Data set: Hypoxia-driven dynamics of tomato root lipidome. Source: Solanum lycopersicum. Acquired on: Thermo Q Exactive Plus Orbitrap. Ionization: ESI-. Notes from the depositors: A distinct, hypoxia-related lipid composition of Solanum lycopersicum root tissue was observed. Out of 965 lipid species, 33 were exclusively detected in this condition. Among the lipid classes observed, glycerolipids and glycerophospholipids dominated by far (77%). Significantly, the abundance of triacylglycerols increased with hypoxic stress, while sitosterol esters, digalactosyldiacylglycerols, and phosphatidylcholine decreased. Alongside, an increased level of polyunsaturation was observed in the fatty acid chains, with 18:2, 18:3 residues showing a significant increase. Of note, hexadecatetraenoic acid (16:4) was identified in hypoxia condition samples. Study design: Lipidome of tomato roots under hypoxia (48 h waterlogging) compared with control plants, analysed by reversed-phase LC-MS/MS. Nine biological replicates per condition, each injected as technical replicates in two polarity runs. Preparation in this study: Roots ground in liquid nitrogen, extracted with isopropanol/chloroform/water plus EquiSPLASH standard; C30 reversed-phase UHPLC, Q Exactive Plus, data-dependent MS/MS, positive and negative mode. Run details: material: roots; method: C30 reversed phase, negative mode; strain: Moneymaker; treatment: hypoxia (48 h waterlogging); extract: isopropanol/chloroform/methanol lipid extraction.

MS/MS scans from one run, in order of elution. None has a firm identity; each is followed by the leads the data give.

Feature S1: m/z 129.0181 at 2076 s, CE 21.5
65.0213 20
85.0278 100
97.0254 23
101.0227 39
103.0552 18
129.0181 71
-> Neutral losses: CO to 101.0227, CO2 to 85.0278. No confident formula. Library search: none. The spectrum may be mixed.

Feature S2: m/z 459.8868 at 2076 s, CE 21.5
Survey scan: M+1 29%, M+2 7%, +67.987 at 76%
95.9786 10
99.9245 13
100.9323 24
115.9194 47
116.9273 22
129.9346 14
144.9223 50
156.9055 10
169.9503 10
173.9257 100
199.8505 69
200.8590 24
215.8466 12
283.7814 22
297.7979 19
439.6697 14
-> Reads as inorganic or metal-containing ion. Confidence 0.80.

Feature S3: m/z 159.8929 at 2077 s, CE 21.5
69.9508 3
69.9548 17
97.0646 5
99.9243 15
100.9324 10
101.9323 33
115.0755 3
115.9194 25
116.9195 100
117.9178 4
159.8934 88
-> Reads as inorganic or metal-containing ion. Confidence 0.80. The spectrum may be mixed.

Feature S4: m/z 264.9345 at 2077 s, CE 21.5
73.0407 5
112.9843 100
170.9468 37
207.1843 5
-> Reads as inorganic or metal-containing ion. Confidence 0.65.

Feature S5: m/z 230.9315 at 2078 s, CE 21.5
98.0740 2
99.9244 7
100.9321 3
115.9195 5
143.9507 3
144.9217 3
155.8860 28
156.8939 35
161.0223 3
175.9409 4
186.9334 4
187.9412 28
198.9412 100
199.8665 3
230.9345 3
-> Reads as inorganic or metal-containing ion. Confidence 0.80.

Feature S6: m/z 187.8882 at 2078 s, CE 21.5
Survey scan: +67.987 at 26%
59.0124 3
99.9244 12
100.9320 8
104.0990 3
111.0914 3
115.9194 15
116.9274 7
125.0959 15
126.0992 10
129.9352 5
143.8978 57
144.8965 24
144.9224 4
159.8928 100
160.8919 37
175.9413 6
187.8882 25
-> Reads as inorganic or metal-containing ion. Confidence 0.80.

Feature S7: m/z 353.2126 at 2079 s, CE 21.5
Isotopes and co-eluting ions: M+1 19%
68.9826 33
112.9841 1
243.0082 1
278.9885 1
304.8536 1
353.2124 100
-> Best ion formula, uncertain: C23H29O3-. This scan alone may not settle the call.

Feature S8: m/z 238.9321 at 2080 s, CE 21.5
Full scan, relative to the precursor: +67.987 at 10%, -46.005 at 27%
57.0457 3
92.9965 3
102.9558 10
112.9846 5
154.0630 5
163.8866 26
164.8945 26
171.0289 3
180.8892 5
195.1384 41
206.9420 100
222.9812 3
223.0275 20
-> Reads as inorganic or metal-containing ion. Confidence 0.80.

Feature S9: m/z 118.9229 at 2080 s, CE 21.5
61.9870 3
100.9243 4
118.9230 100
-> Reads as inorganic or metal-containing ion. This scan alone may not settle the call. Confidence 0.78. The spectrum may be mixed.

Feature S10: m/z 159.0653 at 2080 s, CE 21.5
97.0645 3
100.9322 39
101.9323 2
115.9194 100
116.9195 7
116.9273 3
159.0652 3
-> Reads as inorganic or metal-containing ion. Confidence 0.80. The spectrum may be mixed.

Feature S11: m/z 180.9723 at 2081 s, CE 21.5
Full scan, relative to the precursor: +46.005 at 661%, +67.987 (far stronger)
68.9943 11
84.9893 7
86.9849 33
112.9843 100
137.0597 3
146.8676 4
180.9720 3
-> Reads as inorganic or metal-containing ion. Confidence 0.80.

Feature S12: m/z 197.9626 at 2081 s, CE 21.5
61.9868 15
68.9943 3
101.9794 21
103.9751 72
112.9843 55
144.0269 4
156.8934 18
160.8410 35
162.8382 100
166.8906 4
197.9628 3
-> Reads as inorganic or metal-containing ion. Confidence 0.80. The spectrum may be mixed.

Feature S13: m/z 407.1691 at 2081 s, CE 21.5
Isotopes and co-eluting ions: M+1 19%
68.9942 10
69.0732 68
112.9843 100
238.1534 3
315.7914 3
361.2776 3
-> Ion formula C19H26F3O6-; adduct and structure open. Another ion of the same compound would help confirm this.

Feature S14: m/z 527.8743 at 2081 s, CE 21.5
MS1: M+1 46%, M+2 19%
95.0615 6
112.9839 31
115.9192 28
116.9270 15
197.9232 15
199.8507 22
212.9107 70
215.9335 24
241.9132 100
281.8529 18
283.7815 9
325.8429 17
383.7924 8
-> Reads as inorganic or metal-containing ion. Confidence 0.80.

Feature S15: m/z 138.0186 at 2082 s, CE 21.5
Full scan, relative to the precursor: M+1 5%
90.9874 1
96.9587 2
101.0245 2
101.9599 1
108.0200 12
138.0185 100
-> Reads as inorganic or metal-containing ion. This scan alone may not settle the call. Confidence 0.78.

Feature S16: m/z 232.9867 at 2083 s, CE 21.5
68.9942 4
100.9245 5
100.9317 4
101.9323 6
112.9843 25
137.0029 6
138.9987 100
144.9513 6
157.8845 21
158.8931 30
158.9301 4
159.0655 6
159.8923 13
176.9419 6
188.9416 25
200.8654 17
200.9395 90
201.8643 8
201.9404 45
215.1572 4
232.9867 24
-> Reads as inorganic or metal-containing ion. Confidence 0.80. The spectrum may be mixed.

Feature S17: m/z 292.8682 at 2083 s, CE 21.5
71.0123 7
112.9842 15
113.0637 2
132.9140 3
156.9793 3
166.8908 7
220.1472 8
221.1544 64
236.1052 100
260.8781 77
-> Reads as inorganic or metal-containing ion. This scan alone may not settle the call. Confidence 0.78. The spectrum may be mixed.

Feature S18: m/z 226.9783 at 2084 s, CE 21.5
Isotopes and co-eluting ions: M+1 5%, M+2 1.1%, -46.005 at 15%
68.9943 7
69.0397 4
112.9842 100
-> Reads as inorganic or metal-containing ion. Confidence 0.65.

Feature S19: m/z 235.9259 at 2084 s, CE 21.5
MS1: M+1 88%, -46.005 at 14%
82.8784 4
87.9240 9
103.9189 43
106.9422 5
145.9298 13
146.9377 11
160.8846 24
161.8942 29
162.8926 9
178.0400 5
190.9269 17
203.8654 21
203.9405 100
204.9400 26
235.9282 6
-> Reads as inorganic or metal-containing ion. Confidence 0.80.

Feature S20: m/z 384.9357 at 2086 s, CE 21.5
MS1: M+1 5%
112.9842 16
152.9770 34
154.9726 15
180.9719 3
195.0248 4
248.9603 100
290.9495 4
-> Reads as inorganic or metal-containing ion. Confidence 0.80.

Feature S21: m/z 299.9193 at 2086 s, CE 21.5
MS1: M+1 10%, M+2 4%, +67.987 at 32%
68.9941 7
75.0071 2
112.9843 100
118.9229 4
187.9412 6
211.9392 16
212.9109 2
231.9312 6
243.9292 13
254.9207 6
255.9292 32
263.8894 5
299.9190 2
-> Reads as inorganic or metal-containing ion. Confidence 0.80.

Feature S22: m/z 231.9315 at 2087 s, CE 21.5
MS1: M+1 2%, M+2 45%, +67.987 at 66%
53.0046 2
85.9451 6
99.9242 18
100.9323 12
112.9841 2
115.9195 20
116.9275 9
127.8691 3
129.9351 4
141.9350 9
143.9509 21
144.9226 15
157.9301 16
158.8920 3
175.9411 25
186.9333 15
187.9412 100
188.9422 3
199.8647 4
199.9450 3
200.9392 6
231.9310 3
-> Reads as inorganic or metal-containing ion. Confidence 0.80.
